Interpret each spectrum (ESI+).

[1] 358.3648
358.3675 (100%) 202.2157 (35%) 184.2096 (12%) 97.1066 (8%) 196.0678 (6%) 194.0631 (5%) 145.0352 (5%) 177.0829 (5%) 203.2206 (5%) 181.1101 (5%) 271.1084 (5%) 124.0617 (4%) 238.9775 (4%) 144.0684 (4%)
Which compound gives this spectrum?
Best ion formula, uncertain: C22H48NO2+. RT = 4.7 min

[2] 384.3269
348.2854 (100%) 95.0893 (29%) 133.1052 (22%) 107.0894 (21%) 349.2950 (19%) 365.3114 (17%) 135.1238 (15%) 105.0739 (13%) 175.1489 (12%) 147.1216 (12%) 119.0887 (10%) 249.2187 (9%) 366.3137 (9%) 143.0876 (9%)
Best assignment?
Neutral losses: H2O + NH3 to 349.2950. Candidate ion formulas, none certain: C23H46NOS+ (score 0.26, explains 56%). RT = 5.1 min

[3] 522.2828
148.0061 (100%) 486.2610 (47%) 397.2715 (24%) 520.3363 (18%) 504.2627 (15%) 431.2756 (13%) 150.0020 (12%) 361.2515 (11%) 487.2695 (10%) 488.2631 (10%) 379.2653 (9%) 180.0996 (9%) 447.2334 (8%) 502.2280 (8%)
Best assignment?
Tentatively Taurodeoxycholic acid, CC(CCC(=O)NCCS(=O)(=O)O)C1CCC2C3CCC4CC(O)CCC4(C)C3CC(O)C12C or a related isomer (C26H45NO6S, [M+Na]+). Class: Steroids and steroid derivatives. RT = 5.2 min.
Ranked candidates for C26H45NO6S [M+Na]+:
Taurodeoxycholic acid, CC(CCC(=O)NCCS(=O)(=O)O)C1CCC2C3CCC4CC(O)CCC4(C)C3CC(O)C12C, p=0.36
Taurochenodeoxycholic acid, CC(CCC(=O)NCCS(=O)(=O)O)C1CCC2C3C(O)CC4CC(O)CCC4(C)C3CCC12C, p=0.03
other, p=0.61
Fragment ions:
397.2715 C24H38NaO3+
180.0996 C8H15NNaO2+
148.0061 C4H6NO3S+

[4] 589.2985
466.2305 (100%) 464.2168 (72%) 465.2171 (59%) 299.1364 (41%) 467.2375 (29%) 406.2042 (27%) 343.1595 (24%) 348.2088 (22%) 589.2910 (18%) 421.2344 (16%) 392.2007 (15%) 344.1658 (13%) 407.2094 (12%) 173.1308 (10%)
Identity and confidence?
Best ion formula, uncertain: C33H41N4O6+. Class: Tetrapyrroles and derivatives. RT = 4.9 min.
Ranked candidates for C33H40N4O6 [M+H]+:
C=CC1=C(C)C(CC2=NC(=Cc3[nH]c(CC4NC(=O)C(C)=C4CC)c(C)c3CCC(=O)O)C(CCC(=O)O)=C2C)NC1=O, p=0.39
other, p=0.61
Fragment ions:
467.2375 C30H31N2O3+
466.2305 C30H30N2O3+•
421.2344 C22H33N2O6+
406.2042 C25H28NO4+
348.2088 C22H26N3O+
344.1658 C23H22NO2+
343.1595 C21H19N4O+
299.1364 C12H19N4O5+
173.1308 C8H17N2O2+

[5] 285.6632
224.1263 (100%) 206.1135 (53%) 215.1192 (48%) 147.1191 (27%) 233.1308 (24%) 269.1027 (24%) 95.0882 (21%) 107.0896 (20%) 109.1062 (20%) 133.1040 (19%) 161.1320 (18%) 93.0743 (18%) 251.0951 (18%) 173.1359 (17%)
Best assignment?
No confident match or formula. RT = 5.2 min

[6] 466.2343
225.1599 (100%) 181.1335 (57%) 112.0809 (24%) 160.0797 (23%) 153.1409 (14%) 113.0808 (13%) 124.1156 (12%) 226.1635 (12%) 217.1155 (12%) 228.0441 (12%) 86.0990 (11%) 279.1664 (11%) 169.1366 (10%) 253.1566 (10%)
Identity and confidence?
Likely formula C23H35N3O5S ([M+H]+, ion C23H36N3O5S+). This scan alone may not settle the call. RT = 4.8 min.
Fragment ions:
279.1664 C16H25NOS+•
253.1566 C13H21N2O3+
225.1599 C12H21N2O2+
181.1335 C10H17N2O+
160.0797 C7H14NOS+

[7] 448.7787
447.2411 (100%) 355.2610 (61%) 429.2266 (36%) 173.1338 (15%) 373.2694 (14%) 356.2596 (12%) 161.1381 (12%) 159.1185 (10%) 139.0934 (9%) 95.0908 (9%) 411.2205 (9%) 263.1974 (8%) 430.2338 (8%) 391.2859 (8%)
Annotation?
Small ions: 173.1338 C13H17+, 159.1185 C12H15+. RT = 5.2 min

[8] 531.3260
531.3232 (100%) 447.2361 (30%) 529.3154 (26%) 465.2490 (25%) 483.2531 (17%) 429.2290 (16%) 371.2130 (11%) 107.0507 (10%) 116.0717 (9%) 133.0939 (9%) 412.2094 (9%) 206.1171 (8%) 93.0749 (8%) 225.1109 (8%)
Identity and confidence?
Small ions: 116.0717 C5H10NO2+, 107.0507 C7H7O+. Candidate ion formulas, none certain: C26H47N2O9+ (score 0.18, explains 61%). RT = 5.2 min

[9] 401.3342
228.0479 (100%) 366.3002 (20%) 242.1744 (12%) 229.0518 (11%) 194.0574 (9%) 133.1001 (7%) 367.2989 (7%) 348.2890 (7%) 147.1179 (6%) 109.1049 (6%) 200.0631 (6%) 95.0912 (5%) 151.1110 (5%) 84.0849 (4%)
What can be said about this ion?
Neutral losses: H2O + NH3 to 366.3002. Small ions: 147.1179 C11H15+. RT = 4.8 min

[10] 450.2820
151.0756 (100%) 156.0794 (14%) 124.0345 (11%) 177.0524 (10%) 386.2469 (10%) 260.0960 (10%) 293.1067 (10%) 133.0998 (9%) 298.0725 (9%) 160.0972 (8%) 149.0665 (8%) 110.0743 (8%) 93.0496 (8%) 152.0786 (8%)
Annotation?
Best ion formula, uncertain: C25H40NO6+. RT = 4.9 min.
Fragment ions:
386.2469 C24H34O4+•
160.0972 C7H14NO3+
151.0756 C9H11O2+

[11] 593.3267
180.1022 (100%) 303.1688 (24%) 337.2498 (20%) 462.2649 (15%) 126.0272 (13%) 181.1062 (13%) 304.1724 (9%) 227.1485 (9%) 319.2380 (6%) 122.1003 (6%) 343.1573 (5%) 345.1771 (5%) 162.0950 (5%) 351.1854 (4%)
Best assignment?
Best ion formula, uncertain: C33H45N4O6+. This scan alone may not settle the call. RT = 5.5 min.
Ranked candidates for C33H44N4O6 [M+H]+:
Urobilinogen, CCC1=C(C)C(Cc2[nH]c(Cc3[nH]c(CC4NC(=O)C(C)=C4CC)c(C)c3CCC(=O)O)c(CCC(=O)O)c2C)NC1=O, p=0.30
CCC1=C(C)C(Cc2[nH]c(Cc3[nH]c(CC4NC(=O)C(CC)=C4C)c(C)c3CCC(=O)O)c(CCC(=O)O)c2C)NC1=O, p=0.03
other, p=0.67
Fragment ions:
351.1854 C20H23N4O2+
345.1771 C14H25N4O6+
337.2498 C19H33N2O3+
303.1688 C12H23N4O5+
180.1022 C10H14NO2+

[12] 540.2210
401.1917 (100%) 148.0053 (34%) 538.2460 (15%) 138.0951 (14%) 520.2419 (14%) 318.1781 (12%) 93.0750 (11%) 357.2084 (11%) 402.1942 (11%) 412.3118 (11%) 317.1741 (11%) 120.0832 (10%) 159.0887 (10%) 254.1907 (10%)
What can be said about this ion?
Likely formula C24H39NO9S ([M+Na]+, ion C24H39NNaO9S+). This ion alone may not settle the call. RT = 4.8 min.
Fragment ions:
401.1917 C19H31NO6S+•
148.0053 C2H7NNaO3S+

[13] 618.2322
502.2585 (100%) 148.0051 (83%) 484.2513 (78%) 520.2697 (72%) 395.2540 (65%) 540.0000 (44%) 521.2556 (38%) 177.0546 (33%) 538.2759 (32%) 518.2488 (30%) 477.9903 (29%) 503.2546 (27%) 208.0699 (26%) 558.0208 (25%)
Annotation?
Best ion formula, uncertain: C26H45NNaO10S2+. Class: Steroids and steroid derivatives. RT = 5.4 min.
Fragment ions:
538.2759 C26H43NaO10+•
521.2556 C26H42NaO7S+
503.2546 C25H43O6S2+
177.0546 C10H9O3+
148.0051 C2H7NNaO3S+

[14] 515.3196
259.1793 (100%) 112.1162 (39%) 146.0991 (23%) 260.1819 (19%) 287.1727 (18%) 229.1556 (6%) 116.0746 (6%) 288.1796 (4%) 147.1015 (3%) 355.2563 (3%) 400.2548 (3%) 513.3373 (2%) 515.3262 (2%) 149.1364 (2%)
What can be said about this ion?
Best ion formula, uncertain: C28H43N4O5+. This scan alone may not settle the call. RT = 5.1 min.
Ranked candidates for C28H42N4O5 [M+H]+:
CC(C)CC1NCCN(C(Cc2ccccc2)C(=O)N2CCC(CC(N)=O)C2C(=O)OC(C)(C)C)C1=O, p=0.10
other, p=0.90
Fragment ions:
515.3262 C28H43N4O5+ precursor
287.1727 C12H23N4O4+
229.1556 C11H21N2O3+

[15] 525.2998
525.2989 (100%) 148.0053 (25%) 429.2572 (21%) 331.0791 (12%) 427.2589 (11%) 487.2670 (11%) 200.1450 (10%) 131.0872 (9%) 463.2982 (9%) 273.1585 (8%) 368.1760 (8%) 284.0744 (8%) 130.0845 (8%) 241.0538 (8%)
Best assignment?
Small ions: 131.0872 C10H11+. RT = 5.1 min

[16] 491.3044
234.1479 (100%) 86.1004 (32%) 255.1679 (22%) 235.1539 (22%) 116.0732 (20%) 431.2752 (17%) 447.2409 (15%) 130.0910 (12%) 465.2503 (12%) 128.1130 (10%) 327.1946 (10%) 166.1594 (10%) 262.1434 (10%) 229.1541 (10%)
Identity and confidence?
Best ion formula, uncertain: C27H43N2O6+. This scan alone may not settle the call. RT = 5.1 min

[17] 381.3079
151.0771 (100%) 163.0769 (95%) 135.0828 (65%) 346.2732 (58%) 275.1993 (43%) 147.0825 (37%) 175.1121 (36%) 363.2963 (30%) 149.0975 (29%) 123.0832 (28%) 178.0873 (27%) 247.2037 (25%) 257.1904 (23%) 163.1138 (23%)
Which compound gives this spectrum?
Best ion formula, uncertain: C22H41N2O3+. RT = 5.4 min.
Fragment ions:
247.2037 C12H27N2O3+
178.0873 C10H12NO2+
175.1121 C12H15O+
163.1138 C11H15O+
163.0769 C10H11O2+
151.0771 C9H11O2+
149.0975 C10H13O+
147.0825 C10H11O+

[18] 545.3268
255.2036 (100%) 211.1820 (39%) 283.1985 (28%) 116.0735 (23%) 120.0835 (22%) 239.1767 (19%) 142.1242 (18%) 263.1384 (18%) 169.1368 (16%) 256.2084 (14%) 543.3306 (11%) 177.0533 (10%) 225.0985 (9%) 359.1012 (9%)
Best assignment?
Small ions: 142.1242 C8H16NO+. RT = 4.9 min

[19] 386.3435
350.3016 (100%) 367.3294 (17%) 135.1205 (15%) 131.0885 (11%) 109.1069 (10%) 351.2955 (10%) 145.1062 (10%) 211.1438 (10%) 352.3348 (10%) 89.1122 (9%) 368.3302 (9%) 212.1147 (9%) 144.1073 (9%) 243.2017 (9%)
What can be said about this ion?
Candidate ion formulas, none certain: C23H48NOS+ (score 0.18, explains 43%). RT = 5.4 min

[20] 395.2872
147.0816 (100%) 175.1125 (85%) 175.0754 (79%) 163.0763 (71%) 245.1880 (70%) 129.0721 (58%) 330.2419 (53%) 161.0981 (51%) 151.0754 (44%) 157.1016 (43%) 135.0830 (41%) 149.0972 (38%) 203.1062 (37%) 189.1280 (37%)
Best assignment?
Best ion formula, uncertain: C22H39N2O4+. This spectrum alone may not be enough to confirm it. RT = 5.0 min.
Fragment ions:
245.1880 C12H25N2O3+
203.1062 C13H15O2+
189.1280 C13H17O+
175.1125 C12H15O+
175.0754 C11H11O2+
163.0763 C10H11O2+
161.0981 C11H13O+
157.1016 C12H13+
151.0754 C9H11O2+
149.0972 C10H13O+
147.0816 C10H11O+

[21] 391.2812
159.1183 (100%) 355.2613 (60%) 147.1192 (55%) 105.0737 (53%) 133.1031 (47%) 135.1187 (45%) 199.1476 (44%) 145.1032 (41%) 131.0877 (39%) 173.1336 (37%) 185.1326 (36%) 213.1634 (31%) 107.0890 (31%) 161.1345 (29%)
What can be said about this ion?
Likely formula C24H38O4 ([M+H]+, ion C24H39O4+). RT = 5.2 min

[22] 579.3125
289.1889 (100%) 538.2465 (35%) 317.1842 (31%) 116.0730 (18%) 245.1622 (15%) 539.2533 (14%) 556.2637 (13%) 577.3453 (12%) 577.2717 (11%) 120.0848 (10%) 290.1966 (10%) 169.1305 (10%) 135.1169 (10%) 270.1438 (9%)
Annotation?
Likely formula C32H42N4O6 ([M+H]+, ion C32H43N4O6+). This scan alone may not settle the call. RT = 5.2 min.
Fragment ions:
317.1842 C13H25N4O5+
289.1889 C12H25N4O4+
245.1622 C10H21N4O3+
135.1169 C10H15+

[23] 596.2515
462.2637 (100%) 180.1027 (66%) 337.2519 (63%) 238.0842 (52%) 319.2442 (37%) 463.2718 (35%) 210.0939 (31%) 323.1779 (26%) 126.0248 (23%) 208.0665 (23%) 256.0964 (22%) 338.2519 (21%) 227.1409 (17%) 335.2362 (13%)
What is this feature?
Tentatively 3-Sulfocholyltaurine, CC(CCC(=O)NCCS(=O)(=O)O)C1CCC2C3C(O)CC4CC(OS(=O)(=O)O)CCC4(C)C3CC(O)C12C or a related isomer (C26H45NO10S2, [M+H]+). Class: Steroids and steroid derivatives. RT = 5.4 min.
Ranked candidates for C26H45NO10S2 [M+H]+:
3-Sulfocholyltaurine, CC(CCC(=O)NCCS(=O)(=O)O)C1CCC2C3C(O)CC4CC(OS(=O)(=O)O)CCC4(C)C3CC(O)C12C, p=0.35
CC(CCC(=O)NCCS(=O)(=O)O)C1CCC2C3C(OS(=O)(=O)O)CC4CC(O)CCC4(C)C3CC(O)C12C, p=0.05
CC(CCC(=O)NCCS(=O)(=O)O)C1CCC2C3C(O)CC4CC(O)CCC4(C)C3CC(OS(=O)(=O)O)C12C (in silico), p=0.03
other, p=0.57
Fragment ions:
463.2718 C23H43O7S+
337.2519 C24H33O+
335.2362 C24H31O+
319.2442 C24H31+
210.0939 C14H12NO+
208.0665 C7H14NO4S+
180.1027 C10H14NO2+

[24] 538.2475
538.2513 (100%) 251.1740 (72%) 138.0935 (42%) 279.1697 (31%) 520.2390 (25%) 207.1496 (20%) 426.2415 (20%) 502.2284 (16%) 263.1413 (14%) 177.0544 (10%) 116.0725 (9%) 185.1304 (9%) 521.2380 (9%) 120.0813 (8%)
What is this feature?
Small ions: 120.0813 C8H10N+, 116.0725 C5H10NO2+. RT = 5.1 min

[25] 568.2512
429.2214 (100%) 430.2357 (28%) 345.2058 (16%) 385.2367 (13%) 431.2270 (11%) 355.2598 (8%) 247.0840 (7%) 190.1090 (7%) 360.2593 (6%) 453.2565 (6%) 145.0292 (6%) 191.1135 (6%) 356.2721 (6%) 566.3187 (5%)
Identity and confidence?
Likely formula C26H43NO9S ([M+Na]+, ion C26H43NNaO9S+). This ion alone may not settle the call. RT = 5.2 min.
Fragment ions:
429.2214 C21H35NO6S+•
360.2593 C19H38NO3S+
247.0840 C10H15O7+
190.1090 C8H16NO4+

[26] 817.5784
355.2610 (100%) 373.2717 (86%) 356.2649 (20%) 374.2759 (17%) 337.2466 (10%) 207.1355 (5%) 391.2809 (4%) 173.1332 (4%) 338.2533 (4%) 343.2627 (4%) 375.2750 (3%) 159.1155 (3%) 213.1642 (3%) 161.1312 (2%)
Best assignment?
The ion is C48H81O10+. This scan alone may not settle the call. RT = 5.0 min

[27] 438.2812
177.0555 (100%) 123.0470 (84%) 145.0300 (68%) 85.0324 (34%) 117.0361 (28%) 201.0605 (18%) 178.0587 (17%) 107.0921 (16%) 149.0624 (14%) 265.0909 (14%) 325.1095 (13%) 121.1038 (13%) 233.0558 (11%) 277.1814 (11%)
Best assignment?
Best ion formula, uncertain: C24H40NO6+. Much of the strong signal is not assigned to this ion. RT = 4.9 min

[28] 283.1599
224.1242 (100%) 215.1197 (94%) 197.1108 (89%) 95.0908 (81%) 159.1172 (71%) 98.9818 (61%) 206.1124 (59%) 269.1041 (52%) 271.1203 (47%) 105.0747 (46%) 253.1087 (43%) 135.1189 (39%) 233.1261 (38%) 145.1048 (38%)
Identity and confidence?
Not annotated. RT = 5.2 min

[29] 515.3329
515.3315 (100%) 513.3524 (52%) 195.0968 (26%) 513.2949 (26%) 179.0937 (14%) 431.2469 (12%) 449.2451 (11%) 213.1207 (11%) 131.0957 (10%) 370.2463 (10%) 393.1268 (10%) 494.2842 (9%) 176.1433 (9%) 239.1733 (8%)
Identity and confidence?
Not annotated. RT = 5.4 min

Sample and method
Source: Mus musculus
Mass spectrometer: maXis 4G
This injection: treatment: phenylalanocholic, leucocholic and tyrosocholic acid gavage; material: feces; extract: methanol-water (7:3); time: time point 3
Data set: Bile acids gavage experiment
Keywords: bile acids, mice
